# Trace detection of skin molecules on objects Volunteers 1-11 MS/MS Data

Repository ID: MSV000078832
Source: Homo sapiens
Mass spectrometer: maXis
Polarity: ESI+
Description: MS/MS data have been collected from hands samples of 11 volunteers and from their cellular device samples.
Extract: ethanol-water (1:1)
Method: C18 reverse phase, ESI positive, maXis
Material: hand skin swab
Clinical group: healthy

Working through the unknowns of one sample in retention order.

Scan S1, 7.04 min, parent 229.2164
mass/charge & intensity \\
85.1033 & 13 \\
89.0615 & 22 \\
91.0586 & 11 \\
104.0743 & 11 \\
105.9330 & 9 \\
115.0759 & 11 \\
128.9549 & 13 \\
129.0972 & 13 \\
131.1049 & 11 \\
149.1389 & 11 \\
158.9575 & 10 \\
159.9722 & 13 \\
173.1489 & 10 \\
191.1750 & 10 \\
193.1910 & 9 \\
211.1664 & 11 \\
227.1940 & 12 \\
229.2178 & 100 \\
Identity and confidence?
Composition C14H29O2+; not identified further. This scan alone may not settle the call. Some main peaks are unassigned, so the spectrum may be mixed.

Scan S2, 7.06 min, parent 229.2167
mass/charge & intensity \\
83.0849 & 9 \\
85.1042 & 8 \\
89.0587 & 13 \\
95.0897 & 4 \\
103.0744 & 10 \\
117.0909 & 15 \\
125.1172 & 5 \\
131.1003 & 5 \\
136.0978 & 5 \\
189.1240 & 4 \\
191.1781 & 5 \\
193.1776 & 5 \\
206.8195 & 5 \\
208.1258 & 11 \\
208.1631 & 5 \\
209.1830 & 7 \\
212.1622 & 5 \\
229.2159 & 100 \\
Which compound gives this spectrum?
Best ion formula, uncertain: C14H29O2+. This scan alone may not settle the call.

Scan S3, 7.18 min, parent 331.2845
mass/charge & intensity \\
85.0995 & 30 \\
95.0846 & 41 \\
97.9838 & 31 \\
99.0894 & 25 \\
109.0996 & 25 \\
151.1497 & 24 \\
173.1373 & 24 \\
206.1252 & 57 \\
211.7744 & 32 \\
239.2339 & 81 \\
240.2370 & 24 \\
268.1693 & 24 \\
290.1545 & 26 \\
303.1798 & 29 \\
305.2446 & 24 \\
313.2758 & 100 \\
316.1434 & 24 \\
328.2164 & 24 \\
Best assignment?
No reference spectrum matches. Formula: undetermined.

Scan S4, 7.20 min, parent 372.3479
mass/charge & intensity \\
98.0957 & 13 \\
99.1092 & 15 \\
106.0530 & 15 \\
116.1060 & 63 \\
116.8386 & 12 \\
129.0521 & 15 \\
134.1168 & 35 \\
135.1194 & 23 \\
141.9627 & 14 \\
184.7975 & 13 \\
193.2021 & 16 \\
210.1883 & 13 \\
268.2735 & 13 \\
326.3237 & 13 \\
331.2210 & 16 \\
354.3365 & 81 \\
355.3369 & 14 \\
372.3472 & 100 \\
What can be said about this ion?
Best ion formula, uncertain: C22H46NO3+. This scan alone may not settle the call.

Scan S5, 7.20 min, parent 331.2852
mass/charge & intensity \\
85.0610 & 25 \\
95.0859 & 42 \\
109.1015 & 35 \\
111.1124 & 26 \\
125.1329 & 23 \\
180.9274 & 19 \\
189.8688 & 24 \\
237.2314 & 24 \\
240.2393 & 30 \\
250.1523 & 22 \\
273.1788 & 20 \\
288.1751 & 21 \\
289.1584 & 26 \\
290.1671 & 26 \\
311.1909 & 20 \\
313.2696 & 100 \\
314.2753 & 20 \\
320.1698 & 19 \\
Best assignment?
Best ion formula, uncertain: C19H39O4+. This scan alone may not settle the call. Some main peaks are unassigned, so the spectrum may be mixed.

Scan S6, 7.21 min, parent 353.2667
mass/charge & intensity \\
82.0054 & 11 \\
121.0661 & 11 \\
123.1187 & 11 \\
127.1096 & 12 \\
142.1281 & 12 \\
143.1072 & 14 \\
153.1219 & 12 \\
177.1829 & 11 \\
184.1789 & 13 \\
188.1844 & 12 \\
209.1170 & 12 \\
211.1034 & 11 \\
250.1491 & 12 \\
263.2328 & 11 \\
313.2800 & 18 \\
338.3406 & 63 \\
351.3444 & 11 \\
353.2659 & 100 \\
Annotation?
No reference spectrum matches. Formula: undetermined. Fragments with one fitting formula: 143.1072 C8H15O2+.

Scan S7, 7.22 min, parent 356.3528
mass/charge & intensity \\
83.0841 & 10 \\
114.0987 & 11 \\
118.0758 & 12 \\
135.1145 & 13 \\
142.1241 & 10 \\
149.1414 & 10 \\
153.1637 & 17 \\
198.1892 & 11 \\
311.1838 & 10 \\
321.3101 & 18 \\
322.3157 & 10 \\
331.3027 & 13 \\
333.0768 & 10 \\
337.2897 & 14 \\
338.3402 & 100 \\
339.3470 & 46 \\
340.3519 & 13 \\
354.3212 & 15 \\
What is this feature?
Composition C22H46NO2+; not identified further. This scan alone may not settle the call. (p = 0.94).
Annotated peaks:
  153.1637: C11H21+
  338.3402: C22H44NO+ (H2O lost)

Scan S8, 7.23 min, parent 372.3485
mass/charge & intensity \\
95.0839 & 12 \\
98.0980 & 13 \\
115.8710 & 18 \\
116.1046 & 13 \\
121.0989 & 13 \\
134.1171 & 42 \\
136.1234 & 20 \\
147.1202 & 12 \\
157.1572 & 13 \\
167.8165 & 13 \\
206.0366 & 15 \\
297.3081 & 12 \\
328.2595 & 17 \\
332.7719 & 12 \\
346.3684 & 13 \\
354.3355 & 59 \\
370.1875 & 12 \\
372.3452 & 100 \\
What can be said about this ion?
Best ion formula, uncertain: C22H46NO3+.

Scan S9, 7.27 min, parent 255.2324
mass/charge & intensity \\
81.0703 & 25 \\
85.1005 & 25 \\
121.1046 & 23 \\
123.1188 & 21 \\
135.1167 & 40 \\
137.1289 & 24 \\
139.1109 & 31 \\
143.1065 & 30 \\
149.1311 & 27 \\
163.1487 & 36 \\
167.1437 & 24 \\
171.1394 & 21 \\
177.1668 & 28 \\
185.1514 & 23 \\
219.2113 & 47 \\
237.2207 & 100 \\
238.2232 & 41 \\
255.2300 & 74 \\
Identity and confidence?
Composition C16H31O2+; not identified further. This scan alone may not settle the call.

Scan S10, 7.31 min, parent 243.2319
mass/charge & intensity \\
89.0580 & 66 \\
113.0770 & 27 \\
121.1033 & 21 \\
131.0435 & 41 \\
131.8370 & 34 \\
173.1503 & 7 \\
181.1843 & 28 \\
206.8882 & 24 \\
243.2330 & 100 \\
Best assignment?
Best ion formula, uncertain: C15H31O2+. This scan alone may not settle the call. Some main peaks are unassigned, so the spectrum may be mixed.

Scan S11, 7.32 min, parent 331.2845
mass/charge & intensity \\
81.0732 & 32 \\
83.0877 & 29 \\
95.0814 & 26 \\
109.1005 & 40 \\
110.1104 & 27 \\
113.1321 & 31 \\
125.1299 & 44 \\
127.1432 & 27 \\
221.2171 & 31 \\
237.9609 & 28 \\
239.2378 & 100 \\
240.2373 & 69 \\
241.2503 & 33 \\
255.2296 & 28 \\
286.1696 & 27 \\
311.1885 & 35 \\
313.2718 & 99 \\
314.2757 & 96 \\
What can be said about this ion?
Best ion formula, uncertain: C19H39O4+. This scan alone may not settle the call. Some main peaks are unassigned, so the spectrum may be mixed.

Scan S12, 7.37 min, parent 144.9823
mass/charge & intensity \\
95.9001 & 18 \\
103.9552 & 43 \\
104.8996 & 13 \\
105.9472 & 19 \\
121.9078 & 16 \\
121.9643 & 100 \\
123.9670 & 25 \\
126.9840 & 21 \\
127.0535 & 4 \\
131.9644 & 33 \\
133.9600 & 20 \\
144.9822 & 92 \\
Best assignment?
Reads as inorganic or metal-containing ion. (p = 0.80)

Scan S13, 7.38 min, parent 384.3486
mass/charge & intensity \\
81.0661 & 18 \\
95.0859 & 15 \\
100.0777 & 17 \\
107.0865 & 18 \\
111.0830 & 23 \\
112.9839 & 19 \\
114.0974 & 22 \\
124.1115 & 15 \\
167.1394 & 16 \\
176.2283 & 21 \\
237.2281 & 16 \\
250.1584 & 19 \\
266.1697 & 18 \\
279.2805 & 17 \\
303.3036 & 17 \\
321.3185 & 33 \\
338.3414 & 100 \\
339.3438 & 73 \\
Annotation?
Best ion formula, uncertain: C23H46NO3+. Some main peaks are unassigned, so the spectrum may be mixed.

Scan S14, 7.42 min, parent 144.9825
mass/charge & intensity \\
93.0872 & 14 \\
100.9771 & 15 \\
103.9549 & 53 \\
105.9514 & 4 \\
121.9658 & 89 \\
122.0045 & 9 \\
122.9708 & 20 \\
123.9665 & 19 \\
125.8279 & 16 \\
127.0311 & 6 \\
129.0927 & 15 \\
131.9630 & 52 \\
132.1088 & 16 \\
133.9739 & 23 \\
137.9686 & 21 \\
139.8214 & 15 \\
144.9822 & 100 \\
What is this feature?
Reads as inorganic or metal-containing ion. (p = 0.80)

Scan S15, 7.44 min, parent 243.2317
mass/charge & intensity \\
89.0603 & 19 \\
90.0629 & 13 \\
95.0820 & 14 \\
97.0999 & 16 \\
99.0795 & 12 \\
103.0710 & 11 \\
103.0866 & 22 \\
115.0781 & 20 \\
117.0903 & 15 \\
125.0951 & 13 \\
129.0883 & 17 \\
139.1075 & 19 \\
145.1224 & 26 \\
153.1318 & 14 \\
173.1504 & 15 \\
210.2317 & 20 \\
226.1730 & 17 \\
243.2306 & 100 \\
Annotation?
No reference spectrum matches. Formula: undetermined. Fragments with one fitting formula: 89.0603 C4H9O2+. Often a marker: 89.0603 (polyethylene glycol unit); isomers are possible.

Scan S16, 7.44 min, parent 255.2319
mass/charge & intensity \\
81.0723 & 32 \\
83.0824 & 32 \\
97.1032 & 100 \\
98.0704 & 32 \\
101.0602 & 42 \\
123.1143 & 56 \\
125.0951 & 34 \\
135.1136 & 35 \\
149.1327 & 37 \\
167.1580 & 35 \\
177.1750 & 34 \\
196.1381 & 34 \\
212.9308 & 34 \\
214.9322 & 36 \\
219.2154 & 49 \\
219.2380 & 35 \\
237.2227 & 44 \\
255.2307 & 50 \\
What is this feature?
Composition C16H31O2+; not identified further. This scan alone may not settle the call. Some main peaks are unassigned, so the spectrum may be mixed.

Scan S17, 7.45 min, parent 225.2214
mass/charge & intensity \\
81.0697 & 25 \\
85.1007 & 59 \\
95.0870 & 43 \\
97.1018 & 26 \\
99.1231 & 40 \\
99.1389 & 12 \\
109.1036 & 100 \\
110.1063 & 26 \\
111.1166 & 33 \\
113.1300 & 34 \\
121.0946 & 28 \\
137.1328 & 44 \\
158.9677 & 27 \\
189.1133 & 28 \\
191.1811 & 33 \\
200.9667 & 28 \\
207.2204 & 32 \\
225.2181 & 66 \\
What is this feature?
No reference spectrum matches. Formula: undetermined. Fragments with one fitting formula: 137.1328 C10H17+, 111.1166 C8H15+, 97.1018 C7H13+, 85.1007 C6H13+, 81.0697 C6H9+.

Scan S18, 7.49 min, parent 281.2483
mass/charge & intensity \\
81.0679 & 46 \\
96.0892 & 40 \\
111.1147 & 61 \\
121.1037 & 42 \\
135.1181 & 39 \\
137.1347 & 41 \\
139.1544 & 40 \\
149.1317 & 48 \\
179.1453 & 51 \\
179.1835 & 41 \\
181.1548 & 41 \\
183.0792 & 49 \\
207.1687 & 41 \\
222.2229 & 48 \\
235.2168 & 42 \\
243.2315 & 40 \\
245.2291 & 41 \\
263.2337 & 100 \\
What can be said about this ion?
Best ion formula, uncertain: C18H33O2+. Some main peaks are unassigned, so the spectrum may be mixed.

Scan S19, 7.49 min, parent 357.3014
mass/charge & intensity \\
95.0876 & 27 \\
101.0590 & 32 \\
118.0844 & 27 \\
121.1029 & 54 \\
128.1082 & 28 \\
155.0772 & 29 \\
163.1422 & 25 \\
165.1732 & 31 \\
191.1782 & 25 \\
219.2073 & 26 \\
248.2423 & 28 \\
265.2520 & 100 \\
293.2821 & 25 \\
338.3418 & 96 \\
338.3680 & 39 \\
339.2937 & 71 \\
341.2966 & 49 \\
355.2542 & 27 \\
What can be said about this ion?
Best ion formula, uncertain: C21H41O4+. Some main peaks are unassigned, so the spectrum may be mixed.

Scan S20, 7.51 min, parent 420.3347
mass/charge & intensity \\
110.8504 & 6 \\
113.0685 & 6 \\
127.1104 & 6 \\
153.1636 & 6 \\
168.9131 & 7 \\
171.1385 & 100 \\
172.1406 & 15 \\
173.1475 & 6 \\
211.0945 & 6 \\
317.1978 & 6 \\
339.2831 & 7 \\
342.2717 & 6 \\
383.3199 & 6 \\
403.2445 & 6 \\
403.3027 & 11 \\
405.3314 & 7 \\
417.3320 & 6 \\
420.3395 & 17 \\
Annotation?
Tentatively Triethylene glycol bis(2-ethylhexanoate), CCCCC(CC)C(=O)OCCOCCOCCOC(=O)C(CC)CCCC or a related isomer (C22H42O6, [M+NH4]+). (p = 0.58).
Annotated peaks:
  153.1636: C11H21+
  171.1385: C10H19O2+
  403.3027: C22H43O6+ (NH3 lost)
Possible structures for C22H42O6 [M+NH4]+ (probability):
  Triethylene glycol bis(2-ethylhexanoate), CCCCC(CC)C(=O)OCCOCCOCCOC(=O)C(CC)CCCC: 0.45
  2-[2-(2-octanoyloxyethoxy)ethoxy]ethyl octanoate, CCCCCCCC(=O)OCCOCCOCCOC(=O)CCCCCCC: 0.22
  2-[2-[2-(2-ethylhexanoyloxy)ethoxy]ethoxy]ethyl octanoate, CCCCCCCC(=O)OCCOCCOCCOC(=O)C(CC)CCCC: 0.04
  none of these: 0.29

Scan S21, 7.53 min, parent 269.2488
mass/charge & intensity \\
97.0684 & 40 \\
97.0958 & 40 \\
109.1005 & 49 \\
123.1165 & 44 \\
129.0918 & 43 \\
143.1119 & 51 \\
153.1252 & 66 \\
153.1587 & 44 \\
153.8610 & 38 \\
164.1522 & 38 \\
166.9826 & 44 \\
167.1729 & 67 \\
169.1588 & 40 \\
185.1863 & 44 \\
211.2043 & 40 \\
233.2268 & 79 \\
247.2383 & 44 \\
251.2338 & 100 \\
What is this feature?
Best ion formula, uncertain: C17H33O2+. Some main peaks are unassigned, so the spectrum may be mixed.

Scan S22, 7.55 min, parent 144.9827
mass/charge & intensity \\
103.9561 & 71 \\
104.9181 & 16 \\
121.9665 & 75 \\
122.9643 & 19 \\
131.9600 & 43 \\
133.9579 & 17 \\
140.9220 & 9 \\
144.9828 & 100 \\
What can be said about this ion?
Reads as inorganic or metal-containing ion. (p = 0.80)

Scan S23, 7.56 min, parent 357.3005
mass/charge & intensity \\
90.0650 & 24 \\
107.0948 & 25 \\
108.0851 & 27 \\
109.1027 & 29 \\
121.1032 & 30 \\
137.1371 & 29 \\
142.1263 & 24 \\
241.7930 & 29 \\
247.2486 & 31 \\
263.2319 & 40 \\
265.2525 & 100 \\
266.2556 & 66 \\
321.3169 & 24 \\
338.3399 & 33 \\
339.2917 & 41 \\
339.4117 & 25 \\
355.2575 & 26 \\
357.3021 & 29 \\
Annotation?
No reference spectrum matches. Formula: undetermined.

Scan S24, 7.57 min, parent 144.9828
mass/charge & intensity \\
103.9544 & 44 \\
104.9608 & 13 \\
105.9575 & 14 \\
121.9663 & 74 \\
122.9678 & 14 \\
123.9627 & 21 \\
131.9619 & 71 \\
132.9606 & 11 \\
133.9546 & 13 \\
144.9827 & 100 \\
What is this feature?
Reads as inorganic or metal-containing ion. (p = 0.80)

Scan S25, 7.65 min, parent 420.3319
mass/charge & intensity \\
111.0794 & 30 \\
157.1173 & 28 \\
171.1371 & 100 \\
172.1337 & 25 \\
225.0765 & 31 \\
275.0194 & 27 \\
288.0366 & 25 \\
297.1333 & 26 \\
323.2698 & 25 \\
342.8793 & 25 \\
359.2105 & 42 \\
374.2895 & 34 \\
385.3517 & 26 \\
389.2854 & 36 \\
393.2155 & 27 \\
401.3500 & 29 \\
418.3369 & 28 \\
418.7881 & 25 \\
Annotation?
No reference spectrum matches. Formula: undetermined. Losses from the precursor: CH5N to 389.2854. Fragments with one fitting formula: 172.1337 C9H18NO2+.
